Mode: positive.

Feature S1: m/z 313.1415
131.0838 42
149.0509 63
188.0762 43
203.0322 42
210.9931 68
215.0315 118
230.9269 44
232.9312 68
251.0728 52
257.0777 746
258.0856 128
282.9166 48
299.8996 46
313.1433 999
Tentative formulas, best first: C19H21O4+, score 0.73. The first would be C19H20O4 as [M+H]+. Under C19H21O4+: assigned ions: 257.0777 C15H13O4+, 215.0315 C12H7O4+, 203.0322 C11H7O4+, 131.0838 C10H11+. Precursor loses C4H8 to 257.0777. Retention time: 423 s.

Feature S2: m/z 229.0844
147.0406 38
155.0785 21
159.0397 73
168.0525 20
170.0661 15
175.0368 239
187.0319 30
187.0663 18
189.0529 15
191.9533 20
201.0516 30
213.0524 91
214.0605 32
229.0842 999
Ion formula C14H13O3+; adduct and structure open. This scan alone may not settle the call. (p = 0.98). Retention time: 415 s.
Peaks: m/z 175.0368 C10H7O3+ | m/z 189.0529 C11H9O3+ | m/z 201.0516 C12H9O3+ | m/z 213.0524 C13H9O3+ | m/z 214.0605 C13H10O3+• | m/z 229.0842 C14H13O3+ (precursor)

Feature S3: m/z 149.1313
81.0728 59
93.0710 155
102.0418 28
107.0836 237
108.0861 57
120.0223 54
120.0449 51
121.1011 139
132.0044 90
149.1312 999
Ion formula C11H17+; adduct and structure open. This scan alone may not settle the call. Retention time: 419 s.

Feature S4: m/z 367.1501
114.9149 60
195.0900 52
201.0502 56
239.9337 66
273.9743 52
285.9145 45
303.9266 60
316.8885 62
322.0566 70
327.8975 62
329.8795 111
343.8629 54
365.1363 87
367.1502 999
Ion formula probably C20H24NaO5+. This scan alone may not settle the call. Retention time: 432 s.

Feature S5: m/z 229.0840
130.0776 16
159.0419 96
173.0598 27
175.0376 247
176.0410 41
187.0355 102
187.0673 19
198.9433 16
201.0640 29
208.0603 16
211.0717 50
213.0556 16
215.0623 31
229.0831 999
Ion formula C14H13O3+; adduct and structure open. Class: Coumarins and derivatives. (p = 1.00). Retention time: 430 s.
Peaks: m/z 159.0419 C10H7O2+ | m/z 175.0376 C10H7O3+ | m/z 229.0831 C14H13O3+ (precursor)
Candidates, with the chance of each: Marmesin, CC(C)(O)C1Cc2cc3ccc(=O)oc3cc2O1 as [M+H-H2O]+ (0.25) | CC1(C)Oc2ccc3ccc(=O)oc3c2CC1O as [M+H-H2O]+ (0.05) | Aegelinol, CC1(C)Oc2cc3oc(=O)ccc3cc2CC1O as [M+H-H2O]+ (0.04) | angenomalin, C=C(C)C1Cc2c(ccc3ccc(=O)oc23)O1 as [M+H]+ (0.03) | not listed (0.63)

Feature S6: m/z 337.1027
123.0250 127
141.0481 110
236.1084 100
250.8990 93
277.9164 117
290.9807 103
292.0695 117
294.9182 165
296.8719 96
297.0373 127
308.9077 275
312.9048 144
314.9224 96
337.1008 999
Ion formula probably C18H18NaO5+. This ion alone may not settle the call. Retention time: 427 s.

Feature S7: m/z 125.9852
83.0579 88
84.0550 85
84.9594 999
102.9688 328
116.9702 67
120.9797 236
Likely calcium adduct ion: CaC3H4NO2+. (p = 0.65). Retention time: 427 s.

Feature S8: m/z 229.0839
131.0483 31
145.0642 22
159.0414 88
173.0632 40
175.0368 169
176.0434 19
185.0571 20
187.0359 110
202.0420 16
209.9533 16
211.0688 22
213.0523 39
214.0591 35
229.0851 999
Likely formula C14H12O3 ([M+H]+, ion C14H13O3+). This scan alone may not settle the call. (p = 0.80). Retention time: 432 s.
Peaks: m/z 131.0483 C9H7O+ | m/z 145.0642 C10H9O+ | m/z 175.0368 C10H7O3+ | m/z 185.0571 C12H9O2+ | m/z 213.0523 C13H9O3+ | m/z 214.0591 C13H10O3+• | m/z 229.0851 C14H13O3+ (precursor)
Candidates for C14H12O3 [M+H]+, with the chance of each: Seselin, CC1(C)C=Cc2c(ccc3ccc(=O)oc23)O1 (0.08) | angenomalin, C=C(C)C1Cc2c(ccc3ccc(=O)oc23)O1 (0.07) | not listed (0.85)

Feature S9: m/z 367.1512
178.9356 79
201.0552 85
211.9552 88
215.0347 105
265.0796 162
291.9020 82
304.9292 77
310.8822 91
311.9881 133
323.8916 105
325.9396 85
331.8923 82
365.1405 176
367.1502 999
Ion formula probably C20H24NaO5+. This scan alone may not settle the call. Retention time: 433 s.

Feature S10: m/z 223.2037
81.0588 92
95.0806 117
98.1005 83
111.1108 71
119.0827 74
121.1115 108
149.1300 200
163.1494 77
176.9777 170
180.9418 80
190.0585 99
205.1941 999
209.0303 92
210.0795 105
[M+H]+ of C15H26O; best candidate, uncertain: Guaiol(-), CC1CCC(C(C)(C)O)CC2=C1CCC2C. (p = 0.57). Retention time: 419 s.
Peaks: m/z 205.1941 C15H25+
Candidates for C15H26O [M+H]+, with the chance of each: Guaiol(-), CC1CCC(C(C)(C)O)CC2=C1CCC2C (0.57) | Patchoulol, CC1CCC2(O)C(C)(C)C3CCC2(C)C1C3 (0.06) | 3,6-dimethyl-9-propan-2-yltricyclo[4.3.1.03,7]decan-4-ol, CC(C)C1CC2C3(C)CC1CC2(C)C(O)C3 (0.04) | not listed (0.33)

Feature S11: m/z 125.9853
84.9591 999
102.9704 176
Likely calcium adduct ion: CaC3H4NO2+. This scan alone may not settle the call. (p = 0.76). Retention time: 426 s.

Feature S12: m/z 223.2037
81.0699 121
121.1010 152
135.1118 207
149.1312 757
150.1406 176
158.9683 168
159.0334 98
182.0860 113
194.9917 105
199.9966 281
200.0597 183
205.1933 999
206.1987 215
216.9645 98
Likely formula C15H26O ([M+H]+, ion C15H27O+). (p = 0.77). Retention time: 418 s.
Peaks: m/z 81.0699 C6H9+ | m/z 149.1312 C11H17+ | m/z 205.1933 C15H25+
Candidates for C15H26O [M+H]+, with the chance of each: Patchoulol, CC1CCC2(O)C(C)(C)C3CCC2(C)C1C3 (0.24) | not listed (0.76)

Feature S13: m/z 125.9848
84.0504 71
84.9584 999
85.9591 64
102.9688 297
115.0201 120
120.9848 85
Likely calcium adduct ion: CaC3H4NO2+. (p = 0.65). Retention time: 425 s.

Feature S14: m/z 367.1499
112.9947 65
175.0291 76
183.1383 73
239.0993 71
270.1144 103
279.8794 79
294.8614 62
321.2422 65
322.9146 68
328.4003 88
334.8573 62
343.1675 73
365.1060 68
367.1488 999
Ion formula probably C20H24NaO5+. This scan alone may not settle the call. Retention time: 431 s.

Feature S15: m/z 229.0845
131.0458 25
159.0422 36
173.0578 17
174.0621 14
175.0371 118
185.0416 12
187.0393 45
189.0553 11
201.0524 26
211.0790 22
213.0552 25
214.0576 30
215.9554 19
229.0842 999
Likely formula C14H12O3 ([M+H]+, ion C14H13O3+). This scan alone may not settle the call. (p = 0.80). Retention time: 421 s.
Peaks: m/z 159.0422 C10H7O2+ | m/z 173.0578 C11H9O2+ | m/z 175.0371 C10H7O3+ | m/z 201.0524 C12H9O3+ | m/z 229.0842 C14H13O3+ (precursor)
Candidates for C14H12O3 [M+H]+, with the chance of each: Seselin, CC1(C)C=Cc2c(ccc3ccc(=O)oc23)O1 (0.08) | angenomalin, C=C(C)C1Cc2c(ccc3ccc(=O)oc23)O1 (0.07) | not listed (0.85)

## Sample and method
Source: Citrus sinensis
Instrument: maXis 4G
Preparation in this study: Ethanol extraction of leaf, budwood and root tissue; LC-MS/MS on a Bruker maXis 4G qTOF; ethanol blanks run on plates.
This injection: genotype: rootstock Sour Orange; health: Sick; setting: orchard grove; extract: ethanol; disease rating: 3; strain: Parson Brown scion; material: Leaf
Project: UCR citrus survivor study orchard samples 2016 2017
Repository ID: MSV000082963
